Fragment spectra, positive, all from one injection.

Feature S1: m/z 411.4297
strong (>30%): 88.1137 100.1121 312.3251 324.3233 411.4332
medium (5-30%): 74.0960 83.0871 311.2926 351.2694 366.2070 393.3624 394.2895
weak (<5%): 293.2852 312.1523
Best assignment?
Best ion formula, uncertain: C26H55N2O+. This scan alone may not settle the call. Confidence 0.71. It comes off at 4.4 min.
Chance of each structure for C26H55N2O [M]+: dimethyl-[3-(octadecanoylamino)propyl]-propylazanium, CCCCCCCCCCCCCCCCCC(=O)NCCC[N+](C)(C)CCC, p=0.07; diethyl-methyl-[3-(octadecanoylamino)propyl]azanium, CCCCCCCCCCCCCCCCCC(=O)NCCC[N+](C)(CC)CC, p=0.06; something else, p=0.87
Annotated peaks: 411.4332: C26H55N2O+ (precursor); 312.3251: C20H42NO+ (C6H13N lost); 100.1121: C6H14N+; 74.0960: C4H12N+

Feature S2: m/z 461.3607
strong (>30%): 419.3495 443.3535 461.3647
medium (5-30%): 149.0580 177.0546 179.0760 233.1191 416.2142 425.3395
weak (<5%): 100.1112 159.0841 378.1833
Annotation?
C29H49O4+; most likely C29H48O4 as [M+H]+. No structure assigned. Confidence 0.82. It comes off at 4.4 min.
Chance of each structure for C29H48O4 [M+H]+: Cc1c(O)c(C)c(C(=O)O)c2c1CCC(C)(CCCC(C)CCCC(C)CCCC(C)C)O2, p=0.06; Cc1c(C)c2c(c(C(=O)O)c1O)CCC(C)(CCCC(C)CCCC(C)CCCC(C)C)O2, p=0.05; something else, p=0.89
Annotated peaks: 461.3647: C29H49O4+ (precursor); 443.3535: C29H47O3+ (H2O lost); 425.3395: C29H45O2+ (2 H2O lost); 419.3495: C27H47O3+ (C2H2O lost); 177.0546: C10H9O3+

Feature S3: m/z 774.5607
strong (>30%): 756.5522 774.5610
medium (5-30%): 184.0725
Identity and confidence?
Tentatively the lipid PC 34:2;O (C42H80NO9P, [M+H]+). Confidence 0.53. It comes off at 4.4 min.
Annotated peaks: 774.5610: C42H81NO9P+ (precursor); 756.5522: C42H79NO8P+ (H2O lost); 184.0725: C5H15NO4P+

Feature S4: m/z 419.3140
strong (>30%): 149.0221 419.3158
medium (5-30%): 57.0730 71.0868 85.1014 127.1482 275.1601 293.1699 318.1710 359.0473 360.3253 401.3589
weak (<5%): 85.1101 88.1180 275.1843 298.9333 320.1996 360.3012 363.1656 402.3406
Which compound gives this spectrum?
Ion formula C26H43O4+; adduct and structure open. This scan alone may not settle the call. It comes off at 4.4 min.

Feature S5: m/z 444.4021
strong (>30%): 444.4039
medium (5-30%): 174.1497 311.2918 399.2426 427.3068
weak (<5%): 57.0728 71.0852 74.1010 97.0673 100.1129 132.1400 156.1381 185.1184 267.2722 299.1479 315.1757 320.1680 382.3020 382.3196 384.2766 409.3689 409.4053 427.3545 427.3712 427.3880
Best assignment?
Best ion formula, uncertain: C26H54NO4+. This scan alone may not settle the call. It comes off at 4.4 min.

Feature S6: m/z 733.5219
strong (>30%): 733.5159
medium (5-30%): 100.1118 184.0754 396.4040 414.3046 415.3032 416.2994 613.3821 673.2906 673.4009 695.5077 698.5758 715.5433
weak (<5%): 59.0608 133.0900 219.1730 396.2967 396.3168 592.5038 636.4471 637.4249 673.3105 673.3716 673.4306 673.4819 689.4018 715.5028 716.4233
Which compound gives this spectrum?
Precursor loses C2H8NO4P to 592.5038. By mass alone: 100.1118 C6H14N+, 59.0608 C2H7N2+. No formula scored well. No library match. It comes off at 4.4 min.

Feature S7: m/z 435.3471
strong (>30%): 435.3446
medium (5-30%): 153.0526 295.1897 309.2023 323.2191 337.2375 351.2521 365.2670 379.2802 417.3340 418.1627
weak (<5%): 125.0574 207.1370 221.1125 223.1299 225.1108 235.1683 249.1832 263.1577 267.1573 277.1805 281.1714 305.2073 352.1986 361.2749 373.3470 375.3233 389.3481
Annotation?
Best ion formula, uncertain: C27H47O4+. This scan alone may not settle the call. It comes off at 4.5 min.

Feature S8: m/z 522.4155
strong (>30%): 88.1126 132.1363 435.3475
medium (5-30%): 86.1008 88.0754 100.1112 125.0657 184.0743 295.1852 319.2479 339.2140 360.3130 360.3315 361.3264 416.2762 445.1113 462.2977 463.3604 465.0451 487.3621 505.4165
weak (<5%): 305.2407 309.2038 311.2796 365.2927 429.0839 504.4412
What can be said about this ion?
By mass alone: 100.1112 C6H14N+, 88.1126 C5H14N+, 88.0754 C4H10NO+. No formula scored well. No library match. It comes off at 4.5 min.

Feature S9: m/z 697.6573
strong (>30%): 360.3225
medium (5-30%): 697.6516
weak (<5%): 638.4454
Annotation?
Best ion formula, uncertain: C44H86N2NaO2+. Confidence 0.69. It comes off at 4.5 min.
Annotated peaks: 697.6516: C44H86N2NaO2+ (precursor); 360.3225: C22H43NNaO+

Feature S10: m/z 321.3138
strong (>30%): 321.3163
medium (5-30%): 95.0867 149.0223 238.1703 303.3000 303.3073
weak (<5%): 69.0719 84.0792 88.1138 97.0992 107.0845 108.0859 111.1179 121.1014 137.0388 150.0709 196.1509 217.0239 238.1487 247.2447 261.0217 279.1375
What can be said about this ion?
By mass alone: 121.1014 C9H13+, 111.1179 C8H15+. No formula scored well. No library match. It comes off at 4.5 min.

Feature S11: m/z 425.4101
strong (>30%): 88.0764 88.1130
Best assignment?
Tentative formulas, best first: C26H53N2O2+ 0.81. Top candidate: [M+H]+ of C26H52N2O2. Under C26H53N2O2+: fragment formulas: 88.1130 C5H14N+, 88.0764 C4H10NO+. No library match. It comes off at 4.5 min.

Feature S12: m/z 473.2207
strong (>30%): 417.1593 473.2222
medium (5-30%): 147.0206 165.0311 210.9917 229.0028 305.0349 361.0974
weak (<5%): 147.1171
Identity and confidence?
Precursor loses C4H8 to 417.1593. Tentative formulas, best first: C23H39O6P2+ 0.25. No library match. It comes off at 4.5 min.

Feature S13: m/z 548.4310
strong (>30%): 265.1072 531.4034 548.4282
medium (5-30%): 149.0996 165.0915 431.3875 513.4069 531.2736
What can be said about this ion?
[M+NH4]+ of C33H54O5; probably vitamin e succinate, Cc1c(C)c2c(c(C)c1OC(=O)CCC(=O)O)CCC(C)(CCCC(C)CCCC(C)CCCC(C)C)O2 or a near isomer. Confidence 0.89. It comes off at 4.5 min.
Chance of each structure for C33H54O5 [M+NH4]+: vitamin e succinate, Cc1c(C)c2c(c(C)c1OC(=O)CCC(=O)O)CCC(C)(CCCC(C)CCCC(C)CCCC(C)C)O2, p=0.89; something else, p=0.11
Annotated peaks: 548.4282: C33H58NO5+ (precursor); 531.4034: C33H55O5+ (NH3 lost); 431.3875: C29H51O2+; 265.1072: C14H17O5+; 165.0915: C10H13O2+

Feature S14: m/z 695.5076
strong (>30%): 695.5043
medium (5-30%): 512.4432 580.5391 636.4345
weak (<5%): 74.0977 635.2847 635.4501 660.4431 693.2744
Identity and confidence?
C37H73N2NaO6P+; most likely C37H73N2O6P as [M+Na]+. No structure assigned. Class: Sphingolipids. This scan alone may not settle the call. Confidence 0.90. It comes off at 4.5 min.
Annotated peaks: 695.5043: C37H73N2NaO6P+ (precursor); 636.4345: C34H64NNaO6P+ (C3H9N lost); 635.4501: C34H65N2NaO5P+ (C3H8O lost)

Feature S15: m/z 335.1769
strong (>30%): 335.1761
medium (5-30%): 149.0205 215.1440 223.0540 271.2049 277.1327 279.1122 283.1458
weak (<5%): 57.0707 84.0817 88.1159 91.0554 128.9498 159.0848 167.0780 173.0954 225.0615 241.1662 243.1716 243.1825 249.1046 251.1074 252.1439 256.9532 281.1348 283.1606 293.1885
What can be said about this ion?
Best ion formula, uncertain: C19H28O3P+. Possibly formed in the source. It comes off at 4.6 min.

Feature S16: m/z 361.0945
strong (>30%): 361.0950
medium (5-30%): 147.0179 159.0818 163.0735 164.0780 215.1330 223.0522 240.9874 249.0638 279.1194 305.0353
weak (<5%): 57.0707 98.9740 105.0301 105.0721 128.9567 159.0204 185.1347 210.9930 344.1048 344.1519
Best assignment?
Best ion formula, uncertain: C15H23O6P2+. Possibly formed in the source. It comes off at 4.6 min.

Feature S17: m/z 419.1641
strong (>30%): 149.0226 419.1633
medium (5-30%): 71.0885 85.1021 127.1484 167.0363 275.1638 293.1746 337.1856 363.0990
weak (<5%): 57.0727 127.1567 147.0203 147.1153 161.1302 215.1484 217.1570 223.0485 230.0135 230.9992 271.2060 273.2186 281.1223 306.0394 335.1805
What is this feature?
By mass alone: 127.1484 C9H19+, 85.1021 C6H13+. No formula scored well. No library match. It comes off at 4.6 min.

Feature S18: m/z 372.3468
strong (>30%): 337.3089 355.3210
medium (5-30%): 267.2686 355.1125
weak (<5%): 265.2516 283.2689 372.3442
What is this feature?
Precursor loses NH3 to 355.3210, H2O + NH3 to 337.3089. Tentative formulas, best first: C22H46NO3+ 0.86. Under C22H46NO3+: main product ions: 355.3210 C22H43O3+, 337.3089 C22H41O2+, 267.2686 C18H35O+. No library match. It comes off at 4.6 min.

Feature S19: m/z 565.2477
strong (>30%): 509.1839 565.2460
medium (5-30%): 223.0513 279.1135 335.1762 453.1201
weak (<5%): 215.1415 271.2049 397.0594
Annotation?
Best ion formula, uncertain: C29H43O7P2+. Confidence 0.58. It comes off at 4.6 min.
Annotated peaks: 565.2460: C29H43O7P2+ (precursor); 509.1839: C25H35O7P2+ (C4H8 lost); 453.1201: C21H27O7P2+; 397.0594: C17H19O7P2+; 271.2049: C19H27O+; 223.0513: C11H12O3P+; 215.1415: C15H19O+

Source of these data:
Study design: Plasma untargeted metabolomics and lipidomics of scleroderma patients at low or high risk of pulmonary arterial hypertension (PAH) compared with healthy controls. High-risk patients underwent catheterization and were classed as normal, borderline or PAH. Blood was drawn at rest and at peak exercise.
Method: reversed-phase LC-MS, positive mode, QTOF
Run type: pooled QC
Dataset: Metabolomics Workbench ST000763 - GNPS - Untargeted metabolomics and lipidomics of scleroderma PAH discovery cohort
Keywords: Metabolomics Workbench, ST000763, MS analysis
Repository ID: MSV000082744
